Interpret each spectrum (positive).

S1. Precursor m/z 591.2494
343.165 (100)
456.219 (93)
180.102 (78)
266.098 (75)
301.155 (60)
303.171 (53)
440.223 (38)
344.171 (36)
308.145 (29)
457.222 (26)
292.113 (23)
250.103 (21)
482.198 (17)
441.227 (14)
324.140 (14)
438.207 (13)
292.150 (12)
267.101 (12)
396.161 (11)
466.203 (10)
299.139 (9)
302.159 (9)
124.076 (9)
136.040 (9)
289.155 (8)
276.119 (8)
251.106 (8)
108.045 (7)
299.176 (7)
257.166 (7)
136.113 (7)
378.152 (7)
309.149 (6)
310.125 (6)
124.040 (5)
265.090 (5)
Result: [M+H]+ of C33H35FN2O7; a weak lead is CC(C)c1c(C(=O)Nc2ccc(O)cc2O)c(-c2ccccc2)c(-c2ccc(F)cc2)n1CCC(O)CC(O)CC(=O)O or something close to it. RT = 4.1 min.
Peak formulas, by exact mass: 378.152 C23H21FNO3+; 343.165 C19H23N2O4+; 310.125 C19H17FNO2+; 303.171 C17H23N2O3+; 301.155 C17H21N2O3+; 299.139 C17H19N2O3+; 292.150 C20H19FN+; 289.155 C16H21N2O3+; 276.119 C19H15FN+; 250.103 C17H13FN+; 180.102 C10H14NO2+; 124.076 C7H10NO+; 108.045 C6H6NO+

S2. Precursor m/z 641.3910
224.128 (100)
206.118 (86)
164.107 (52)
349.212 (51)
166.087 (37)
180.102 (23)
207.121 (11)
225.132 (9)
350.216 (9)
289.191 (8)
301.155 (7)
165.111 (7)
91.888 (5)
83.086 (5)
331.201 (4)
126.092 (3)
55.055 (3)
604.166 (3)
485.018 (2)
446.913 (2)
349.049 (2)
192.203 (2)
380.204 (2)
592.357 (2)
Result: Likely formula C35H52N4O7 ([M+H]+, ion C35H53N4O7+). Likely class: Tetrapyrroles and derivatives. RT = 4.2 min.
Peak formulas, by exact mass: 349.212 C19H29N2O4+; 331.201 C19H27N2O3+; 301.155 C17H21N2O3+; 289.191 C17H25N2O2+; 224.128 C12H18NO3+; 206.118 C12H16NO2+; 180.102 C10H14NO2+; 166.087 C9H12NO2+; 164.107 C10H14NO+; 83.086 C6H11+

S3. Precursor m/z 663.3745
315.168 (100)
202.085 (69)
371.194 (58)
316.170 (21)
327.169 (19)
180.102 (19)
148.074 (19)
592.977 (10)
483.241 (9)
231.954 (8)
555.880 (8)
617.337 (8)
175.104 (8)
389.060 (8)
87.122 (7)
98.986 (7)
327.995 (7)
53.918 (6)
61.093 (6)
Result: Likely formula C35H52N4O7 ([M+Na]+, ion C35H52N4NaO7+). Another ion of the same compound would help confirm this. RT = 4.2 min.
Peak formulas, by exact mass: 327.169 C17H24N2NaO3+; 202.085 C10H13NNaO2+; 180.102 C10H14NO2+; 148.074 C7H11NNaO+

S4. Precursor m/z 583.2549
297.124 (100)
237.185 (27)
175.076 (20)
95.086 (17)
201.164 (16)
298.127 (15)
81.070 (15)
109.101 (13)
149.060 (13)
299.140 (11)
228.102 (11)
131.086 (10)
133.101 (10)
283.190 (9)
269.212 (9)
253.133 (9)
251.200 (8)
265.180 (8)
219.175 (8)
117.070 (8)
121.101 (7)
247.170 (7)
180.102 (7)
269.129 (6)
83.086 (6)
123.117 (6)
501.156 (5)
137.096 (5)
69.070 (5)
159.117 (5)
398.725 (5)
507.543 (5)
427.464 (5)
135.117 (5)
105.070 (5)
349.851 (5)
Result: Tentative composition C33H35N4O6+. RT = 4.3 min.
Peak formulas, by exact mass: 299.140 C17H19N2O3+; 297.124 C17H17N2O3+; 269.129 C16H17N2O2+; 265.180 C16H25O3+; 253.133 C16H17N2O+; 247.170 C16H23O2+; 237.185 C15H25O2+; 228.102 C14H14NO2+; 219.175 C15H23O+; 201.164 C15H21+; 180.102 C10H14NO2+; 175.076 C11H11O2+; 159.117 C12H15+; 149.060 C9H9O2+; 137.096 C9H13O+; 135.117 C10H15+; 133.101 C10H13+; 131.086 C10H11+; 123.117 C9H15+; 121.101 C9H13+; 117.070 C9H9+; 109.101 C8H13+; 105.070 C8H9+; 95.086 C7H11+; 83.086 C6H11+; 81.070 C6H9+; 69.070 C5H9+

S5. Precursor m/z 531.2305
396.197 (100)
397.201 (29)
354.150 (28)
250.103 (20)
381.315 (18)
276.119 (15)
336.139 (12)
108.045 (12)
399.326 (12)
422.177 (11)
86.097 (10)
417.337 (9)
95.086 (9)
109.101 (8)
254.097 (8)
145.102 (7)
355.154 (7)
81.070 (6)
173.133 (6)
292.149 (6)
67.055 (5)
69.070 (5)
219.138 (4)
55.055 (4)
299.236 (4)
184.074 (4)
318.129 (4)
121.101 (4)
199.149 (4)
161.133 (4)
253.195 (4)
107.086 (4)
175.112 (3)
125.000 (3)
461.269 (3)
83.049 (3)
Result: Tentative composition C31H32FN2O5+. RT = 4.3 min.
Peak formulas, by exact mass: 292.149 C20H19FN+; 276.119 C19H15FN+; 250.103 C17H13FN+; 219.138 C14H19O2+; 173.133 C13H17+; 109.101 C8H13+; 108.045 C6H6NO+; 95.086 C7H11+; 86.097 C5H12N+; 81.070 C6H9+; 69.070 C5H9+; 67.055 C5H7+; 55.055 C4H7+

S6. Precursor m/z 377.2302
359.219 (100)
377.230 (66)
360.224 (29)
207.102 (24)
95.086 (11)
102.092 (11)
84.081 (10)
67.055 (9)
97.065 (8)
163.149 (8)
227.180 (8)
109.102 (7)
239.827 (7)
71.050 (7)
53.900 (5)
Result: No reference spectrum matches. No confident formula. Mass differences fit H2O to 359.219. Fragments with one fitting formula: 163.149 C12H19+, 109.102 C8H13+, 102.092 C5H12NO+, 97.065 C6H9O+, 95.086 C7H11+, 84.081 C5H10N+, 71.050 C4H7O+, 67.055 C5H7+. RT = 4.3 min

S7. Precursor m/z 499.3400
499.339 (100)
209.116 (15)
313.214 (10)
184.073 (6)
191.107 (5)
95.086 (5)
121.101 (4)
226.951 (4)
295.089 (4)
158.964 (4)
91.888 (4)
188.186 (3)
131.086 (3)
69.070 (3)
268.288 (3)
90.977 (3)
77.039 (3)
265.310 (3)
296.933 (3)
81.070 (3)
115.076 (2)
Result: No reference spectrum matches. Tentative formulas, best first: C29H48NaO5+ (60% of fragment height). Fragments with one fitting formula: 131.086 C10H11+, 121.101 C9H13+, 115.076 C6H11O2+, 95.086 C7H11+, 81.070 C6H9+, 77.039 C6H5+, 69.070 C5H9+. RT = 4.4 min

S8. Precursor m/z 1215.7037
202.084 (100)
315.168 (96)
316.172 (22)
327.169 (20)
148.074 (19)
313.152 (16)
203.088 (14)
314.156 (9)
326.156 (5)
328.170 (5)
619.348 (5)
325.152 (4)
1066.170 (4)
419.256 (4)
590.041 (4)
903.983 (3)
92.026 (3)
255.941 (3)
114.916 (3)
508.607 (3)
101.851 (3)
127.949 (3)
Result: Tentative composition C66H96N8NaO12+. RT = 4.5 min.
Peak formulas, by exact mass: 148.074 C7H11NNaO+
Chance of each structure for C33H48N4O6 [2M+Na]+: Stercobilinogen, CCC1C(=O)NC(Cc2[nH]c(Cc3[nH]c(CC4NC(=O)C(C)C4CC)c(C)c3CCC(=O)O)c(CCC(=O)O)c2C)C1C (30%); none of these (70%)

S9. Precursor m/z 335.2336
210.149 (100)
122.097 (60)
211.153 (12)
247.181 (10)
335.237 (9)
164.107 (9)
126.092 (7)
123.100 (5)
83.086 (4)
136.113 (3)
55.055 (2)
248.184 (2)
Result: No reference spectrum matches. Tentative formulas, best first: C19H31N2O3+ (86% of fragment height). Fragments with one fitting formula: 164.107 C10H14NO+, 126.092 C7H12NO+, 122.097 C8H12N+. RT = 4.5 min

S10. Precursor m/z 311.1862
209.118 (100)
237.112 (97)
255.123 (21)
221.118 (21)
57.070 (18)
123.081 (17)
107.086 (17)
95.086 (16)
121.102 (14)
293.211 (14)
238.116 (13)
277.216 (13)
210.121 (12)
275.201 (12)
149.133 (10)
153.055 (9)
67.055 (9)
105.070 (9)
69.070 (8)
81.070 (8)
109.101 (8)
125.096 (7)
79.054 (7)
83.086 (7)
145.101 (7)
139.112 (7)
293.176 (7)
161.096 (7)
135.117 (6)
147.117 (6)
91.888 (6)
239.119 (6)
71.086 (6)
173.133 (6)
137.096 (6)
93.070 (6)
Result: Likely formula C17H26O5 ([M+H]+, ion C17H27O5+). RT = 4.6 min.
Peak formulas, by exact mass: 293.176 C17H25O4+; 255.123 C13H19O5+; 237.112 C13H17O4+; 221.118 C13H17O3+; 209.118 C12H17O3+; 173.133 C13H17+; 161.096 C11H13O+; 153.055 C8H9O3+; 149.133 C11H17+; 147.117 C11H15+; 145.101 C11H13+; 139.112 C9H15O+; 137.096 C9H13O+; 135.117 C10H15+; 125.096 C8H13O+; 123.081 C8H11O+; 121.102 C9H13+; 109.101 C8H13+; 107.086 C8H11+; 105.070 C8H9+; 95.086 C7H11+; 93.070 C7H9+; 83.086 C6H11+; 81.070 C6H9+; 79.054 C6H7+; 71.086 C5H11+; 69.070 C5H9+; 67.055 C5H7+; 57.070 C4H9+

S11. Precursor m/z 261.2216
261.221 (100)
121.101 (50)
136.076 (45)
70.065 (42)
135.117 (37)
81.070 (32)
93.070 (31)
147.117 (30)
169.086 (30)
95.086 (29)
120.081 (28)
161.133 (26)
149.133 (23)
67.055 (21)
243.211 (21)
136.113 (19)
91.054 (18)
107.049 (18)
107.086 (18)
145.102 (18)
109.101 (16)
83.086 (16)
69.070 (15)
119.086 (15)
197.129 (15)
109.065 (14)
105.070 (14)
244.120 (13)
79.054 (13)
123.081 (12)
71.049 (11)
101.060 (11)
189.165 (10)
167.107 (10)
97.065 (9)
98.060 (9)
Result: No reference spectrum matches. No confident formula. Mass differences fit H2O to 243.211. Fragments with one fitting formula: 161.133 C12H17+, 149.133 C11H17+, 147.117 C11H15+, 145.102 C11H13+, 135.117 C10H15+, 123.081 C8H11O+, 121.101 C9H13+, 119.086 C9H11+, 109.101 C8H13+, 109.065 C7H9O+, 107.086 C8H11+, 107.049 C7H7O+, 105.070 C8H9+, 97.065 C6H9O+, 95.086 C7H11+, 93.070 C7H9+, 91.054 C7H7+, 83.086 C6H11+, 81.070 C6H9+, 79.054 C6H7+, 71.049 C4H7O+, 69.070 C5H9+, 67.055 C5H7+. Commonly read as 91.054 (benzyl or tropylium), though other structures fit. RT = 4.6 min

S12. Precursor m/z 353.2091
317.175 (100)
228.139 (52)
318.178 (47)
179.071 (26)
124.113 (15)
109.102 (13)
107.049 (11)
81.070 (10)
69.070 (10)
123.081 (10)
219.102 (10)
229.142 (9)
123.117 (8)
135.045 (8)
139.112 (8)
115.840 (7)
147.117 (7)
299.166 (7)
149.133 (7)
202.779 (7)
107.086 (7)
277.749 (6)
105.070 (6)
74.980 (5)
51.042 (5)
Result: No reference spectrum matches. No confident formula. Fragments with one fitting formula: 149.133 C11H17+, 147.117 C11H15+, 139.112 C9H15O+, 124.113 C8H14N+, 123.117 C9H15+, 123.081 C8H11O+, 109.102 C8H13+, 107.086 C8H11+, 107.049 C7H7O+, 105.070 C8H9+, 81.070 C6H9+, 69.070 C5H9+. RT = 4.6 min

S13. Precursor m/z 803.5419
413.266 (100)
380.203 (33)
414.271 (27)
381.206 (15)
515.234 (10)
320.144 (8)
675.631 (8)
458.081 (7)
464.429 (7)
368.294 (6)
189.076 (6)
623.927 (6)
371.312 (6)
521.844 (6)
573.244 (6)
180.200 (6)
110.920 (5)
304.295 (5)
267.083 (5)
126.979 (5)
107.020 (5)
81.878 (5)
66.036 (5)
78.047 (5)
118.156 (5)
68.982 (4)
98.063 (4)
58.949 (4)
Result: Tentative composition C48H76NaO8+. A better scan would help confirm this. RT = 4.7 min.
Peak formulas, by exact mass: 413.266 C24H38NaO4+; 189.076 C8H13O5+

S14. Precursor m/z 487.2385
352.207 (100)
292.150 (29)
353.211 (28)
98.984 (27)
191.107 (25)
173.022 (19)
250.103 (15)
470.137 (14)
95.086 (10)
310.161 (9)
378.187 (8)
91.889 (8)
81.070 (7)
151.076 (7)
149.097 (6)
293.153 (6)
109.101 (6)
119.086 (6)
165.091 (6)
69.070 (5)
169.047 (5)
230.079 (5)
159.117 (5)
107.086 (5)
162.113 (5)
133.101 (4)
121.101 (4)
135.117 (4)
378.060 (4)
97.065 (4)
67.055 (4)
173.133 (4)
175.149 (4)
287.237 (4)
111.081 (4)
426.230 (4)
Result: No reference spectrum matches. No confident formula. Fragments with one fitting formula: 165.091 C10H13O2+, 159.117 C12H15+, 149.097 C10H13O+, 119.086 C9H11+, 109.101 C8H13+, 95.086 C7H11+, 81.070 C6H9+, 69.070 C5H9+. RT = 4.7 min

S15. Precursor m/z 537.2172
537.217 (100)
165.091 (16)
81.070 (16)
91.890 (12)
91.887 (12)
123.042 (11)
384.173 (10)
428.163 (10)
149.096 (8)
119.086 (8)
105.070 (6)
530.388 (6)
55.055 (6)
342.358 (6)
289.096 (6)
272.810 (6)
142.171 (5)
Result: Likely formula C31H31FN2O4 ([M+Na]+, ion C31H31FN2NaO4+). Another ion of the same compound would help confirm this. RT = 4.7 min.
Peak formulas, by exact mass: 537.217 C31H31FN2NaO4+ precursor; 165.091 C10H13O2+; 149.096 C10H13O+; 123.042 C5H8NaO2+; 119.086 C9H11+; 81.070 C6H9+; 55.055 C4H7+

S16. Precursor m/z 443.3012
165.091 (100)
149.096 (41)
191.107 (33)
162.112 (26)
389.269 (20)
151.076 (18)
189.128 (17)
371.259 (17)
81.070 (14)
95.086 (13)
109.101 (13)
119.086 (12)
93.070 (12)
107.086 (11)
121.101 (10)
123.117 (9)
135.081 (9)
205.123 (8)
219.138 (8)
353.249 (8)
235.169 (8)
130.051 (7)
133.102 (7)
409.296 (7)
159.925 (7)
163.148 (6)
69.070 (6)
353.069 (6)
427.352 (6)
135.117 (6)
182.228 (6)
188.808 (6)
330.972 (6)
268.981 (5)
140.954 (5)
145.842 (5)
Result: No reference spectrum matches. Tentative formulas, best first: C24H43O7+ (94% of fragment height). The first would be C24H42O7 as [M+H]+. If C24H43O7+: peaks explained: 389.269 C24H37O4+, 371.259 C24H35O3+, 353.249 C24H33O2+, 235.169 C15H23O2+, 219.138 C14H19O2+, 205.123 C13H17O2+, 191.107 C12H15O2+, 189.128 C13H17O+, 165.091 C10H13O2+, 163.148 C12H19+, 151.076 C9H11O2+, 149.096 C10H13O+, 135.117 C10H15+, 135.081 C9H11O+, 133.102 C10H13+, 123.117 C9H15+, 121.101 C9H13+, 119.086 C9H11+, 109.101 C8H13+, 107.086 C8H11+, 95.086 C7H11+, 93.070 C7H9+, 81.070 C6H9+, 69.070 C5H9+. Mass differences fit 3 H2O to 389.269. RT = 4.8 min
